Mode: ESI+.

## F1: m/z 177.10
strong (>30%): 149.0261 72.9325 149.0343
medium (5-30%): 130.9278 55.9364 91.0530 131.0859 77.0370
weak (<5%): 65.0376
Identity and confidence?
Reads as inorganic or metal-containing ion. This scan alone may not settle the call. Estimated probability 0.78. Retention time: 519 s.

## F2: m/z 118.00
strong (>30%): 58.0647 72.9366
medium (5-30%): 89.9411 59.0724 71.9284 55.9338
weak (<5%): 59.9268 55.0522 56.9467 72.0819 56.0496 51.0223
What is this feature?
Reads as inorganic or metal-containing ion. Estimated probability 0.80. Retention time: 520 s.

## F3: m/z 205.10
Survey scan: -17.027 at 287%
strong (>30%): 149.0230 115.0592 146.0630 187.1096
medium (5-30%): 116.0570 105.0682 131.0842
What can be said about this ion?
Reads as inorganic or metal-containing ion. This scan alone may not settle the call. Estimated probability 0.78. Retention time: 520 s.

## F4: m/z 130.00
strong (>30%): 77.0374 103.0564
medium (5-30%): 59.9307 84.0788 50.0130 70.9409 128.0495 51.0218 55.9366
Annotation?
Reads as inorganic or metal-containing ion. This scan alone may not settle the call. Estimated probability 0.78. Retention time: 520 s.

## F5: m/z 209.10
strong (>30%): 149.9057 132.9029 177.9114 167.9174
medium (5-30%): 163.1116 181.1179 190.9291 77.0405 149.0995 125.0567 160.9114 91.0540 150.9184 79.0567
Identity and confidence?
Reads as inorganic or metal-containing ion. This scan alone may not settle the call. Estimated probability 0.78. Retention time: 520 s.

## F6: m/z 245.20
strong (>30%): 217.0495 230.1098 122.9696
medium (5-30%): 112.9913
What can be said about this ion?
Reads as inorganic or metal-containing ion. This scan alone may not settle the call. Estimated probability 0.78. Retention time: 520 s.

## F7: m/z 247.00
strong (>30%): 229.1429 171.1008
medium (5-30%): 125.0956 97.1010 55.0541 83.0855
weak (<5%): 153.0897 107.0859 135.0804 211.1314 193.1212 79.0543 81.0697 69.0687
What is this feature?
Reads as inorganic or metal-containing ion. This scan alone may not settle the call. Estimated probability 0.78. Retention time: 520 s.

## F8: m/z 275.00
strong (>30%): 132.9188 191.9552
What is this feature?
Reads as inorganic or metal-containing ion. This scan alone may not settle the call. Estimated probability 0.78. Retention time: 520 s.

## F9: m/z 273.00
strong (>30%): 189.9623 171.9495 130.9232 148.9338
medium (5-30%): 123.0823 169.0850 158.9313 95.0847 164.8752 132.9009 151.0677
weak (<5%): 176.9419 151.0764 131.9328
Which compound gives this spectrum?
Reads as inorganic or metal-containing ion. Estimated probability 0.80. Retention time: 521 s.

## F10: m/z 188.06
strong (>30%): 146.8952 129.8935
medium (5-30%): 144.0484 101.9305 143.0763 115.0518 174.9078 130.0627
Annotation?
Reads as inorganic or metal-containing ion. This scan alone may not settle the call. Estimated probability 0.78. Retention time: 521 s.

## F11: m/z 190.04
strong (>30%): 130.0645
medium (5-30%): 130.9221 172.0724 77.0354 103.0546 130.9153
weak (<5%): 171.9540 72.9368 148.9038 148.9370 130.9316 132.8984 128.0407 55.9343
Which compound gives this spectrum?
Reads as inorganic or metal-containing ion. This scan alone may not settle the call. Estimated probability 0.78. Retention time: 521 s.

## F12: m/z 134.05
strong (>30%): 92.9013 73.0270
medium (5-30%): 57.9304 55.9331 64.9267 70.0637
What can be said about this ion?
Reads as inorganic or metal-containing ion. This scan alone may not settle the call. Estimated probability 0.78. Retention time: 521 s.

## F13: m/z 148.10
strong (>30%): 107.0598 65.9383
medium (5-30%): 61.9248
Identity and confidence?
Reads as inorganic or metal-containing ion. This scan alone may not settle the call. Estimated probability 0.78. Retention time: 521 s.

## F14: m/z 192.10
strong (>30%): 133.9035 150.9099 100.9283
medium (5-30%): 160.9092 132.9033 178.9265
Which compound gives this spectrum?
Reads as inorganic or metal-containing ion. This scan alone may not settle the call. Estimated probability 0.78. Retention time: 522 s.

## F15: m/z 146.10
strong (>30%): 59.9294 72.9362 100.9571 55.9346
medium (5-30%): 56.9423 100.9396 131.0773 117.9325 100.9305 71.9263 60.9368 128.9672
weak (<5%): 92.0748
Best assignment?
Reads as inorganic or metal-containing ion. Estimated probability 0.80. Retention time: 522 s.

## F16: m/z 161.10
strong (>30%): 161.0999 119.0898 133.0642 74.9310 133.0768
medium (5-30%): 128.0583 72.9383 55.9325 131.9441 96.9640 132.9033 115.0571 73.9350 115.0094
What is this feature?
Reads as inorganic or metal-containing ion. This scan alone may not settle the call. Estimated probability 0.78. Retention time: 522 s.

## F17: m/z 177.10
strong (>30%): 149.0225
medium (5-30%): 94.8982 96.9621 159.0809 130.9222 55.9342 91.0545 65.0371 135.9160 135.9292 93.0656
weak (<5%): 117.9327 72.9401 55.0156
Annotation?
Reads as inorganic or metal-containing ion. This scan alone may not settle the call. Estimated probability 0.78. Retention time: 522 s.

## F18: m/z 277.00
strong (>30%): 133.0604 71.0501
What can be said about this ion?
Reads as inorganic or metal-containing ion. This scan alone may not settle the call. Estimated probability 0.78. Retention time: 522 s.

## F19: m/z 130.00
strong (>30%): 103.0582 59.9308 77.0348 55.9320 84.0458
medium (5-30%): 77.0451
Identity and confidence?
Reads as inorganic or metal-containing ion. This scan alone may not settle the call. Estimated probability 0.78. Retention time: 522 s.

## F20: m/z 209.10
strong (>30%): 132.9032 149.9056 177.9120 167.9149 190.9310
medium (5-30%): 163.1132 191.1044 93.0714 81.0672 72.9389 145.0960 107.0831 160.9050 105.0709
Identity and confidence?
Reads as inorganic or metal-containing ion. Estimated probability 0.80. Retention time: 523 s.

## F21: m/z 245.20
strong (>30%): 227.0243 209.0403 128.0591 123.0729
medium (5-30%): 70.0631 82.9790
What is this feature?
Reads as inorganic or metal-containing ion. This scan alone may not settle the call. Estimated probability 0.78. Retention time: 523 s.

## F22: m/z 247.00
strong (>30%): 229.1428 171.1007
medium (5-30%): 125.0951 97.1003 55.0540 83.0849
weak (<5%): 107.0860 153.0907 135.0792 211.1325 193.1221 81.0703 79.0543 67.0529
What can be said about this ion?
Reads as inorganic or metal-containing ion. This scan alone may not settle the call. Estimated probability 0.78. Retention time: 523 s.

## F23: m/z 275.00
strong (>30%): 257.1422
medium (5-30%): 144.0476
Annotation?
Reads as inorganic or metal-containing ion. This scan alone may not settle the call. Estimated probability 0.78. Retention time: 523 s.

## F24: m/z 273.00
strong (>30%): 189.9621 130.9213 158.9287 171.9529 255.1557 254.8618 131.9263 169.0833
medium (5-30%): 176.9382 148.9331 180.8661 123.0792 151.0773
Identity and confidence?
Reads as inorganic or metal-containing ion. This scan alone may not settle the call. Estimated probability 0.78. Retention time: 523 s.

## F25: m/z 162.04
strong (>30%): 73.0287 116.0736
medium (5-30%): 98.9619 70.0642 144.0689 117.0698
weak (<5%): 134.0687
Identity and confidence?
Small ions: 73.0287 C3H5O2+. Retention time: 523 s.

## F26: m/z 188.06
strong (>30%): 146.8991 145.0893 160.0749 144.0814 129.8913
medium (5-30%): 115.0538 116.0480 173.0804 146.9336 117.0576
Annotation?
Reads as inorganic or metal-containing ion. This scan alone may not settle the call. Estimated probability 0.78. Retention time: 524 s.

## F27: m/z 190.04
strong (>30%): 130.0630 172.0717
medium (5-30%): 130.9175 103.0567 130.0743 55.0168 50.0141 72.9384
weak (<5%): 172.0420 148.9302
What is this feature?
Reads as inorganic or metal-containing ion. This scan alone may not settle the call. Estimated probability 0.78. Retention time: 524 s.

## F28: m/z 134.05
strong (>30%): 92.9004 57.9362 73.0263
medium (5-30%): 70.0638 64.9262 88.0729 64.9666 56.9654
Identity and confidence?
Reads as inorganic or metal-containing ion. This scan alone may not settle the call. Estimated probability 0.78. Retention time: 524 s.

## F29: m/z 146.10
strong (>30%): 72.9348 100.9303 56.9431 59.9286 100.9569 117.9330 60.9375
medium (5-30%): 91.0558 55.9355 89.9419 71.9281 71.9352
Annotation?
Reads as inorganic or metal-containing ion. Estimated probability 0.80. Retention time: 524 s.

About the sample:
Sample origin: Mus musculus
Acquired on: ABI Sciex 5600 TripleTOF
Preparation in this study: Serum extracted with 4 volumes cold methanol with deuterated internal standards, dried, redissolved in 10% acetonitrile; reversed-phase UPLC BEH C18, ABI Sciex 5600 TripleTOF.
This injection: material: serum; treatment: none (chow diet); genotype: Ahr heterozygous (Ahr+/-); chromatography: Reversed phase; ACQUITY UPLC BEH C18 (100 x 2.1mm,1.7um)
Dataset: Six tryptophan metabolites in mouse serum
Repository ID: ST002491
